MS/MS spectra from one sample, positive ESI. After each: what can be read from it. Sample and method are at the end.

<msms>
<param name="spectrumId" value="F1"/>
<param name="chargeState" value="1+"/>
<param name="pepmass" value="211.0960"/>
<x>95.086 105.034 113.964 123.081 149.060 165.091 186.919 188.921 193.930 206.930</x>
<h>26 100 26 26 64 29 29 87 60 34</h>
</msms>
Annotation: Likely formula C11H14O4 ([M+H]+, ion C11H15O4+). (p = 0.79). tR 8 s.
Candidates for C11H14O4 [M+H]+, with the chance of each: 2-(2-Hydroxyethoxy)ethyl benzoate, O=C(OCCOCCO)c1ccccc1, p=32%; not listed, p=68%
Peak assignments: 95.086: C7H11+ loss of C4H4O4; 105.034: C7H5O+ loss of C4H10O3; 123.081: C8H11O+ loss of C3H4O3; 149.060: C9H9O2+ loss of C2H6O2; 165.091: C10H13O2+ loss of CH2O2

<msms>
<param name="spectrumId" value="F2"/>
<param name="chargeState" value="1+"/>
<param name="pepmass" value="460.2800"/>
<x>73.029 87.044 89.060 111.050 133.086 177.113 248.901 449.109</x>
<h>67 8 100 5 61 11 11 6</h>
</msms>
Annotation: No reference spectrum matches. Ranked ion formulas (unconfirmed): C21H44NNaO6P+ (80% of fragment height); C25H38N3O5+ (80% of fragment height). By mass alone: 89.060 C4H9O2+, 87.044 C4H7O2+, 73.029 C3H5O2+. tR 10 s.

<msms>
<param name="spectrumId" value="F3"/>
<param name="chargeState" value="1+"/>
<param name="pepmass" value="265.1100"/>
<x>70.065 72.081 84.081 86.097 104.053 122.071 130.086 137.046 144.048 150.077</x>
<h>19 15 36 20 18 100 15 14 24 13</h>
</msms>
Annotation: Tentative composition C12H17N4OS+. A better scan would help confirm this. (p = 0.71). tR 22 s.
Peak assignments: 70.065: C4H8N+ loss of C8H9N3OS; 72.081: C4H10N+ loss of C8H7N3OS; 84.081: C5H10N+ loss of C7H7N3OS; 86.097: C5H12N+ loss of C7H5N3OS; 104.053: C4H10NS+ loss of C8H7N3O; 122.071: C6H8N3+ loss of C6H9NOS; 137.046: C5H5N4O+ loss of C7H12S; 144.048: C6H10NOS+ loss of C6H7N3

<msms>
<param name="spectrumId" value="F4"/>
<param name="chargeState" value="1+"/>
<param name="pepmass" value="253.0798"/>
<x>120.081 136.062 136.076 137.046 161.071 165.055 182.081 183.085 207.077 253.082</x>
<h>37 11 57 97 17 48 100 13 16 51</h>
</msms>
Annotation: Tentative composition C11H13N2O5+. (p = 0.58). tR 28 s.
Candidates for C11H12N2O5 [M+H]+, with the chance of each: NC(=O)C(=O)NC(Cc1ccc(O)cc1)C(=O)O (in silico), p=12%; not listed, p=88%
Peak assignments: 120.081: C8H10N+ loss of C3H3NO5; 136.076: C8H10NO+ loss of C3H3NO4; 161.071: C9H9N2O+ loss of C2H4O4; 165.055: C9H9O3+ loss of C2H4N2O2; 182.081: C9H12NO3+ loss of C2HNO2; 207.077: C10H11N2O3+ loss of CH2O2; 253.082: C11H13N2O5+ (precursor)

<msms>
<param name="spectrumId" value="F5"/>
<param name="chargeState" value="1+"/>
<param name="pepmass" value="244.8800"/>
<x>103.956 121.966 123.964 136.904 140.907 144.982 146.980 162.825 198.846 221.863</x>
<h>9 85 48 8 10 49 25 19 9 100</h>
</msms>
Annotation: Likely inorganic or metal-containing ion. (p = 0.80). tR 11 s.

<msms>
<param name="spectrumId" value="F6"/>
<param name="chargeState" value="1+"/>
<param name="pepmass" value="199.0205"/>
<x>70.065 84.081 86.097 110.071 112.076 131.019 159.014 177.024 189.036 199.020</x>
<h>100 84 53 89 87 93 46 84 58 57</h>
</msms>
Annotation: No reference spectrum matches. No confident formula. tR 21 s.

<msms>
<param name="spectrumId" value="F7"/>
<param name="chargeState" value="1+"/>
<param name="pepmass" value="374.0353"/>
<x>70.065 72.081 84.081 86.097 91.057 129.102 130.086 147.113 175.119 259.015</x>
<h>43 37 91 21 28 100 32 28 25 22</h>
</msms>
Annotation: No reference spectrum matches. No confident formula. By mass alone: 86.097 C5H12N+, 84.081 C5H10N+, 72.081 C4H10N+, 70.065 C4H8N+. tR 19 s.

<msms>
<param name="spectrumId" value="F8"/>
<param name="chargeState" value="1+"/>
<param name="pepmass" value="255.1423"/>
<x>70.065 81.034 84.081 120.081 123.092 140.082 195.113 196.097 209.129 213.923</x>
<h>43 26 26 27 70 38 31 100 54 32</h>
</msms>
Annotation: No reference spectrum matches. No confident formula. By mass alone: 84.081 C5H10N+, 70.065 C4H8N+. tR 35 s.

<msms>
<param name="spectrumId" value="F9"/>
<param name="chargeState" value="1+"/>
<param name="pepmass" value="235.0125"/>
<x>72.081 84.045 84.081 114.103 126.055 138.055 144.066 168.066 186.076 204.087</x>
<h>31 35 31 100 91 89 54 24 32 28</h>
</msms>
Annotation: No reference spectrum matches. No confident formula. By mass alone: 84.045 C4H6NO+. tR 21 s.

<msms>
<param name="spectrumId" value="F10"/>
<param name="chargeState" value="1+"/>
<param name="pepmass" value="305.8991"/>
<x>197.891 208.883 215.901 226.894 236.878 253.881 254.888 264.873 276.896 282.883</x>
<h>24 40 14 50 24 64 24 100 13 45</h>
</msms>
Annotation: Likely inorganic or metal-containing ion. (p = 0.80). tR 9 s.

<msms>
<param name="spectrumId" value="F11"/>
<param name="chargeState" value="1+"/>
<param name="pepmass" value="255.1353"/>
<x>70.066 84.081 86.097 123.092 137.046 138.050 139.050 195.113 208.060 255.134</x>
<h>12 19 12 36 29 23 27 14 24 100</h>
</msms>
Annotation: Tentative composition C12H19N2O4+. A better scan would help confirm this. (p = 0.54). tR 26 s.
Peak assignments: 70.066: C4H8N+ loss of C8H11NO4; 84.081: C5H10N+ loss of C7H9NO4; 86.097: C5H12N+ loss of C7H7NO4; 123.092: C7H11N2+ loss of C5H8O4; 139.050: C6H7N2O2+ loss of C6H12O2; 195.113: C10H15N2O2+ loss of C2H4O2; 255.134: C12H19N2O4+ (precursor)

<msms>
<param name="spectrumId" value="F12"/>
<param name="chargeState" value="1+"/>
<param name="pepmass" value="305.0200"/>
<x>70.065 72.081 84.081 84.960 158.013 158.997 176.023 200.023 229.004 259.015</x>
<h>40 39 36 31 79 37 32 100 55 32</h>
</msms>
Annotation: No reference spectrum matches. No confident formula. Losses from the precursor: CH2O2 to 259.015. By mass alone: 84.081 C5H10N+, 72.081 C4H10N+, 70.065 C4H8N+. tR 19 s.

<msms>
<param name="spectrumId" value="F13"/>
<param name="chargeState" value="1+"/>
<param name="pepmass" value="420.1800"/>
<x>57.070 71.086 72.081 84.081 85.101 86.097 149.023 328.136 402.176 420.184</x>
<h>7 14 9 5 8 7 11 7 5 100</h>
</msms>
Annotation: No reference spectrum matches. No confident formula. By mass alone: 86.097 C5H12N+, 85.101 C6H13+, 84.081 C5H10N+, 72.081 C4H10N+, 71.086 C5H11+, 57.070 C4H9+. tR 28 s.

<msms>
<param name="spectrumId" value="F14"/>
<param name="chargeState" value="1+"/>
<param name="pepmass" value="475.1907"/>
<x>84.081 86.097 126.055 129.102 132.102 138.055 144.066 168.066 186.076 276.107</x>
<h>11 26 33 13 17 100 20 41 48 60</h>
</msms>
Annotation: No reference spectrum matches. Ranked ion formulas (unconfirmed): C20H31N2O11+ (97% of fragment height). By mass alone: 144.066 C6H10NO3+, 86.097 C5H12N+, 84.081 C5H10N+. tR 24 s.

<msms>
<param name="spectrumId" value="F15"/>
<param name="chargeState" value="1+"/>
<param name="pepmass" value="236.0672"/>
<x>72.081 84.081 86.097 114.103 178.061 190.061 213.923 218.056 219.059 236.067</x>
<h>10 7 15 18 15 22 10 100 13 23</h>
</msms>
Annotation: Likely formula C10H9N3O4 ([M+H]+, ion C10H10N3O4+). (p = 0.90). tR 35 s.
Peak assignments: 178.061: C8H8N3O2+ loss of C2H2O2; 190.061: C9H8N3O2+ loss of CH2O2; 218.056: C10H8N3O3+ loss of H2O; 236.067: C10H10N3O4+ (precursor)

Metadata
Source: Rattus norvegicus
Acquired on: Q Exactive
Material: feces
Data set: ONR RatStudy
